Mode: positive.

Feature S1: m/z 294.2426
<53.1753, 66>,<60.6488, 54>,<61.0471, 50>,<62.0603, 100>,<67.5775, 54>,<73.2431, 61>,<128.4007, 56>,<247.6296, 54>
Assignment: Tentative composition C18H32NO2+. A better scan would help confirm this. Some main peaks are unassigned, so the spectrum may be mixed. The spectrum may be mixed. tR 121 s. Collision energy 30.

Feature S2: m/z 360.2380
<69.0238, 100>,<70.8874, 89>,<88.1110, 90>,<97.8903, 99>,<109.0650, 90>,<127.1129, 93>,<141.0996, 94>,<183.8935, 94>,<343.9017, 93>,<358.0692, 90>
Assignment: Tentative composition C18H34NO6+. A better scan would help confirm this. Some main peaks are unassigned, so the spectrum may be mixed. The spectrum may be mixed. tR 122 s. Collision energy 30.

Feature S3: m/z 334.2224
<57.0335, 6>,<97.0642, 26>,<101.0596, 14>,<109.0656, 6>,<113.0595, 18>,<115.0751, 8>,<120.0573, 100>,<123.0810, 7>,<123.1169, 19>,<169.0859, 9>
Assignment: Ion C16H32NO6+, likely [M+NH4]+ of C16H28O6; structure open. The spectrum may be mixed. tR 120 s. Collision energy 30.
Annotated peaks: 57.0335 C3H5O+ | 97.0642 C6H9O+ | 101.0596 C5H9O2+ | 109.0656 C7H9O+ | 113.0595 C6H9O2+ | 115.0751 C6H11O2+ | 120.0573 C8H8O+• | 123.0810 C8H11O+ | 123.1169 C9H15+ | 169.0859 C9H13O3+ loss of C7H19NO3

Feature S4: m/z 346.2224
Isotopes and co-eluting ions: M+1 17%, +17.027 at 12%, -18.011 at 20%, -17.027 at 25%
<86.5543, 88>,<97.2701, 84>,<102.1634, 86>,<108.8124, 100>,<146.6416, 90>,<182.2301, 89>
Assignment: Tentative composition C17H32NO6+. A better scan would help confirm this. Some main peaks are unassigned, so the spectrum may be mixed. tR 120 s. Collision energy 30.

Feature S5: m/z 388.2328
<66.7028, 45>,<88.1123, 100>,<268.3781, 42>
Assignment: Tentative composition C19H34NO7+. Another ion of the same compound would help confirm this. The spectrum may be mixed. tR 119 s. Collision energy 30.
Annotated peaks: 88.1123 C5H14N+

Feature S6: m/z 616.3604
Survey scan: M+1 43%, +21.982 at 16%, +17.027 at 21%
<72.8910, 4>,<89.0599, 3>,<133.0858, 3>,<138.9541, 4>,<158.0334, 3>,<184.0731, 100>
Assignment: Formula candidates: C31H55NO9P+ (score 0.61, explains 79%). Top candidate: [M+H]+ of C31H54NO9P. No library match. tR 121 s. Collision energy 30.

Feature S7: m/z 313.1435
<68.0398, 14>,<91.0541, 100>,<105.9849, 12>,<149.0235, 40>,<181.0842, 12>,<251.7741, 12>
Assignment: [M+H]+ of C19H20O4; probably Benzyl butyl phthalate, CCCCOC(=O)c1ccccc1C(=O)OCc1ccccc1 or a near isomer. Class: Benzene and substituted derivatives. The spectrum may be mixed. tR 121 s. Collision energy 30.
Annotated peaks: 91.0541 C7H7+ | 149.0235 C8H5O3+ loss of C11H16O
Possible structures for C19H20O4 [M+H]+ (probability): Benzyl butyl phthalate, CCCCOC(=O)c1ccccc1C(=O)OCc1ccccc1 (0.79) | other (0.21)

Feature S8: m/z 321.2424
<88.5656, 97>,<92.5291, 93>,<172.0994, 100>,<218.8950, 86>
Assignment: Tentative composition C20H33O3+. A better scan would help confirm this. Some main peaks are unassigned, so the spectrum may be mixed. The spectrum may be mixed. tR 121 s. Collision energy 30.

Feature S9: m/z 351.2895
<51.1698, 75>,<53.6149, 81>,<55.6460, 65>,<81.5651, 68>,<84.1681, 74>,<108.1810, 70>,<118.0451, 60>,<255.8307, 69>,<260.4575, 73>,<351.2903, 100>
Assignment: Tentative composition C22H39O3+. A better scan would help confirm this. Some main peaks are unassigned, so the spectrum may be mixed. The spectrum may be mixed. tR 121 s. Collision energy 30.

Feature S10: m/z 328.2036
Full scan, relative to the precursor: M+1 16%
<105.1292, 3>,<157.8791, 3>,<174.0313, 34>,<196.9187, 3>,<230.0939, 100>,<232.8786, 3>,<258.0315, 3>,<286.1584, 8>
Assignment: Formula candidates: C17H31NO3P+ (score 0.17, explains 58%). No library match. tR 122 s. Collision energy 30.

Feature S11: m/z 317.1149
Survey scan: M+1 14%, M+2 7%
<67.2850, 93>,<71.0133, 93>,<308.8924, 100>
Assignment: Ion formula C16H22KO4+; adduct and structure open. Another ion of the same compound would help confirm this. tR 122 s. Collision energy 30.

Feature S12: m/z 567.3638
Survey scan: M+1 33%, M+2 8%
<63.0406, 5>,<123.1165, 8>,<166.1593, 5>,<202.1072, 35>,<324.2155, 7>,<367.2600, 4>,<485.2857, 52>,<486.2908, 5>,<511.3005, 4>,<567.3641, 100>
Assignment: Ion C30H51N2O8+, likely [M+H]+ of C30H50N2O8; structure open. tR 121 s. Collision energy 30.
Annotated peaks: 123.1165 C9H15+ | 166.1593 C11H20N+ | 202.1072 C9H16NO4+ | 324.2155 C18H30NO4+ | 485.2857 C24H41N2O8+ loss of C6H10 | 511.3005 C26H43N2O8+ loss of C4H8 | 567.3641 C30H51N2O8+ precursor

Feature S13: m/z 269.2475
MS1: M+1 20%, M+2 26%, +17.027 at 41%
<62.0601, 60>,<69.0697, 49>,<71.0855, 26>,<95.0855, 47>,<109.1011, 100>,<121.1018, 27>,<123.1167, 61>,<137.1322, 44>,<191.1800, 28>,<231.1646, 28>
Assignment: Ion C17H33O2+, likely [M+H]+ of C17H32O2; structure open. tR 120 s. Collision energy 30.
Annotated peaks: 69.0697 C5H9+ | 71.0855 C5H11+ loss of C12H22O2 | 95.0855 C7H11+ loss of C10H22O2 | 109.1011 C8H13+ loss of C9H20O2 | 121.1018 C9H13+ loss of C8H20O2 | 123.1167 C9H15+ loss of C8H18O2 | 137.1322 C10H17+ loss of C7H16O2 | 191.1800 C14H23+ loss of C3H10O2

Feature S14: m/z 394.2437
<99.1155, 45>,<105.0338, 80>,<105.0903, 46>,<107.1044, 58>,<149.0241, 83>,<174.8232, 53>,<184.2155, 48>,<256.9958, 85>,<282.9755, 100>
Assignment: Tentative composition C18H36NO8+. Another ion of the same compound would help confirm this. Some main peaks are unassigned, so the spectrum may be mixed. The spectrum may be mixed. tR 120 s. Collision energy 30.

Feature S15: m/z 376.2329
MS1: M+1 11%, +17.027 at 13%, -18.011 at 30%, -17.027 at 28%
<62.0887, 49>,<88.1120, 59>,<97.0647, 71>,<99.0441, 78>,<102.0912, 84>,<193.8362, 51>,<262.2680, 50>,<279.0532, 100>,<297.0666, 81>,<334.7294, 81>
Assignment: Tentative composition C18H34NO7+. A better scan would help confirm this. Some main peaks are unassigned, so the spectrum may be mixed. tR 122 s. Collision energy 30.

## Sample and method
Source: Caenorhabditis elegans
Mass spectrometer: Thermo Orbitrap ID-X Tribrid
Material: whole worms (day 1 adults)
Method: positive mode lipidomics, C18
Time: day 1 adult
Medium: NGM plates with OP50, 51 mM NaCl
Genotype: osm-8(dr170) mutant
Sample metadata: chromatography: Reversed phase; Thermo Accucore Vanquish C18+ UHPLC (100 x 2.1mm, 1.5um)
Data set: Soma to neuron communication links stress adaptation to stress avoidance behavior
